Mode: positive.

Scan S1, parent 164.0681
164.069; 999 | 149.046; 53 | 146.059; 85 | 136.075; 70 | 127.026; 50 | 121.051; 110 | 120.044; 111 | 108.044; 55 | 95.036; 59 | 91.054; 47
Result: No formula scored well. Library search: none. Elutes at 3.0 min.

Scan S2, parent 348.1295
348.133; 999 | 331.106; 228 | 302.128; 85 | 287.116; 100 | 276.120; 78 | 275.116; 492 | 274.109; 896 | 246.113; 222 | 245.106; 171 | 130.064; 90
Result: Candidate ion formulas, none certain: C18H19N3NaO3+ (score 0.16, explains 95%). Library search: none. Elutes at 4.2 min.

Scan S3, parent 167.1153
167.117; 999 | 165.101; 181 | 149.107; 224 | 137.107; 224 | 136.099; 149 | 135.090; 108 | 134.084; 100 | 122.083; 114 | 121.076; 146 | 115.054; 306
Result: Ion C9H15N2O+, likely [M+H]+ of C9H14N2O; structure open. Elutes at 3.2 min.
Annotated peaks: 121.076 C7H9N2+ (C2H6O lost) | 137.107 C8H13N2+ (CH2O lost) | 149.107 C9H13N2+ (H2O lost) | 167.117 precursor

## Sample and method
Organism or sample type: Burkholderia
MS platform: impact
Time: 48 h
Extract: ethyl acetate
Strain: Burkholderia cenocepacia K56-2
Medium: LB
Title: Burkholderia trimethoprim LB
Keywords: Burkholderia, Trimethoprim
MassIVE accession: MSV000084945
